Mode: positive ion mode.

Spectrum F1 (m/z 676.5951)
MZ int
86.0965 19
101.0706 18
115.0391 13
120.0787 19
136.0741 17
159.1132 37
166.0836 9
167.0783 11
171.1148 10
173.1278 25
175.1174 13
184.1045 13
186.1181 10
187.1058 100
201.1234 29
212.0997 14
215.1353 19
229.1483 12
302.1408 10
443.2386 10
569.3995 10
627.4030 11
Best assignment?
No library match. No confident formula. Low-mass fragments fit 101.0706 C4H9N2O+, 86.0965 C5H12N+. It comes off at 5.3 min.

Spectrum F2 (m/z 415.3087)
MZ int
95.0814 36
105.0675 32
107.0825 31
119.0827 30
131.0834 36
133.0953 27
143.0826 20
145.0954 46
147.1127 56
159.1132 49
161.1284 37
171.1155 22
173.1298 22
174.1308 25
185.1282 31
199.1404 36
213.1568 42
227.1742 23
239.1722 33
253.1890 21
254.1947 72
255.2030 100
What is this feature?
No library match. No confident formula. Low-mass fragments fit 145.0954 C6H13N2O2+, 133.0953 C5H13N2O2+. It comes off at 5.6 min.

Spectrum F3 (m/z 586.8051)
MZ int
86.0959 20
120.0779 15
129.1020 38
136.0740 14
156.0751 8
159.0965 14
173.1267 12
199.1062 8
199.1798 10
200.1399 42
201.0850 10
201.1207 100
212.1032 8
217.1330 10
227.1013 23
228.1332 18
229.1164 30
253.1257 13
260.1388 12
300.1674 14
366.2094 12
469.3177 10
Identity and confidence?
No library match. No confident formula. Low-mass fragments fit 86.0959 C5H12N+. It comes off at 5.4 min.

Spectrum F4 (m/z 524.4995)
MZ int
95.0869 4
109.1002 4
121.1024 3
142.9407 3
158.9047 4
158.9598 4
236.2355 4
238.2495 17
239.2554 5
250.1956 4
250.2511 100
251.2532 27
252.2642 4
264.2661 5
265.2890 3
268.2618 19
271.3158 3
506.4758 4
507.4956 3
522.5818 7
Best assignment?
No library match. Tentative formulas, best first: C33H66NO3+, score 0.44. It comes off at 11.5 min.

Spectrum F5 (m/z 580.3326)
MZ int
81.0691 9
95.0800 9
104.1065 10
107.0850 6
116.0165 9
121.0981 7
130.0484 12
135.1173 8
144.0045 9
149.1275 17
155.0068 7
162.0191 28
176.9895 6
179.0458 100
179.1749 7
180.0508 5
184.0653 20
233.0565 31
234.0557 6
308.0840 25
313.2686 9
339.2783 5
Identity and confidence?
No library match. No confident formula. Low-mass fragments fit 135.1173 C10H15+, 107.0850 C8H11+, 104.1065 C5H14NO+. It comes off at 6.7 min.

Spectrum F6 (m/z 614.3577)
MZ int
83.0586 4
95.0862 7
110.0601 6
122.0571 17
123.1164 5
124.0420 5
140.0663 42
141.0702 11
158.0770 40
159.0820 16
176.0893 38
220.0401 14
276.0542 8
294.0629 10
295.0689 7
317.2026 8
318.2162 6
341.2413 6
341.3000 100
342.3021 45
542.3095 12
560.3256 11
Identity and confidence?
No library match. No confident formula. Losses from the precursor: 3 H2O to 560.3256. Low-mass fragments fit 95.0862 C7H11+. It comes off at 7.1 min.

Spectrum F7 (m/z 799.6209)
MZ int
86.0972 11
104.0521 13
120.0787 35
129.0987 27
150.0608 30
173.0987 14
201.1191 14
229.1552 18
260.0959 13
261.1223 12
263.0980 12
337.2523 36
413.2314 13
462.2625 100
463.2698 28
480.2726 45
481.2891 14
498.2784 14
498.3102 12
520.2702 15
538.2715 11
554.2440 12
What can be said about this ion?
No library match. No confident formula. Low-mass fragments fit 86.0972 C5H12N+. It comes off at 4.8 min.

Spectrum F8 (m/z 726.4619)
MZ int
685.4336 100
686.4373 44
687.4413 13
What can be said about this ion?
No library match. Tentative formulas, best first: C35H68NO14+, score 0.10. It comes off at 11.8 min.

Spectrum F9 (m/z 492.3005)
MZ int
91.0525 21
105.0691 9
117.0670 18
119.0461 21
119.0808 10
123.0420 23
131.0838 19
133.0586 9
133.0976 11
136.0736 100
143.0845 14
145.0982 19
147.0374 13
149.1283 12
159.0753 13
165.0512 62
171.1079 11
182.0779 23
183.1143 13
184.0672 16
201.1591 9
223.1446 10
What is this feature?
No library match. No confident formula. Low-mass fragments fit 105.0691 C8H9+. It comes off at 7.5 min.

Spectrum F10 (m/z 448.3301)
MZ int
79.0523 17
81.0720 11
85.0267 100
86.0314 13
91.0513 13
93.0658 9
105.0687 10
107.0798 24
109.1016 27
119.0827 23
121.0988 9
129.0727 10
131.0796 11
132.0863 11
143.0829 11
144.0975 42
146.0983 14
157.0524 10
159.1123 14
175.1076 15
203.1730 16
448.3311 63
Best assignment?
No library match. No confident formula. Low-mass fragments fit 131.0796 C5H11N2O2+, 109.1016 C8H13+, 107.0798 C3H11N2O2+. It comes off at 7.4 min.

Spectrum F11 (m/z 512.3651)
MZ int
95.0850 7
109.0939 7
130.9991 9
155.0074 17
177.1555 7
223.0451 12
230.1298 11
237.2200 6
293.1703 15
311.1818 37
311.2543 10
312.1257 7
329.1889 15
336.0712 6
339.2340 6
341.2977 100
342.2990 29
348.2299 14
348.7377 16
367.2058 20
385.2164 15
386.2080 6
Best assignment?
Best ion formula, uncertain: C25H55NO7P+. This scan alone may not settle the call. Some main peaks are unassigned, so the spectrum may be mixed. It comes off at 7.6 min.

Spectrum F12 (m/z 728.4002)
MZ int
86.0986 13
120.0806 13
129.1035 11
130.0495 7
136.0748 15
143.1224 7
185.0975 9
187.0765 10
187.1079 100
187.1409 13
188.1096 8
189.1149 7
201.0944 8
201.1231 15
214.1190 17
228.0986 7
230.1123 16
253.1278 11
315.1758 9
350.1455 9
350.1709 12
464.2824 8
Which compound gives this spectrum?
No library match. No confident formula. Low-mass fragments fit 130.0495 C5H8NO3+, 120.0806 C8H10N+. It comes off at 5.1 min.

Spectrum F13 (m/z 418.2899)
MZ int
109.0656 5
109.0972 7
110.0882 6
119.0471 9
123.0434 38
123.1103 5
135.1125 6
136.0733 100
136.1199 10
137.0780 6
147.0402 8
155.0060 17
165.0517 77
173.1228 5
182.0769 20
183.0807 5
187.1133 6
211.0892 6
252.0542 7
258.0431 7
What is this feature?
Best ion formula, uncertain: C25H40NO4+. This scan alone may not settle the call. Confidence 0.86. It comes off at 7.3 min.
Annotated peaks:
m/z 109.0656 C7H9O+
m/z 123.0434 C7H7O2+

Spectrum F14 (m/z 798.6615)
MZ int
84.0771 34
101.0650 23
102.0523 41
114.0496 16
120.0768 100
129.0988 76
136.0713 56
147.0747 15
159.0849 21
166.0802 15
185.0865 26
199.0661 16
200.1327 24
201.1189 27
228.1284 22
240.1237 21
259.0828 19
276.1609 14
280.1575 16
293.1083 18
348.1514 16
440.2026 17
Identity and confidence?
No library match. No confident formula. Low-mass fragments fit 147.0747 C5H11N2O3+. It comes off at 5.6 min.

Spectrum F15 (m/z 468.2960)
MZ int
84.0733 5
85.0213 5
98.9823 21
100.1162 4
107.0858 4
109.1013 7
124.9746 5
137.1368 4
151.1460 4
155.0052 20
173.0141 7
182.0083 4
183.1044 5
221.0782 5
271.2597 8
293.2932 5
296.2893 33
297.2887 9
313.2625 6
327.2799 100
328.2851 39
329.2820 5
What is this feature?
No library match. No confident formula. Losses from the precursor: C2H8NO4P to 327.2799. Low-mass fragments fit 109.1013 C8H13+. It comes off at 6.9 min.

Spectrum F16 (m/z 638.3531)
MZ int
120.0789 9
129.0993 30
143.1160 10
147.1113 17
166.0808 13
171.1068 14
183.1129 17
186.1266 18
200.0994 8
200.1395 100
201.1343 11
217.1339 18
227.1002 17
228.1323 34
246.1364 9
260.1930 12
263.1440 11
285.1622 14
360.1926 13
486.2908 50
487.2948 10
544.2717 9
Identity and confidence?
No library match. No confident formula. Low-mass fragments fit 147.1113 C6H15N2O2+. It comes off at 4.7 min.

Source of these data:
Organism or sample type: Mus musculus
Mass spectrometer: maXis
Run details: health: healthy; material: duodenum; background: antibiotic treated (ampicillin, vancomycin, neomycin, metronidazole); treatment: gavage of Glycocholic acid; method: C18 reverse phase, ESI positive, maXis Impact HD; extract: methanol-water (7:3)
Data set: Antibiotic Mice All Tissue
Keywords: Antibiotics, Bile Acids, Mice tissue
MassIVE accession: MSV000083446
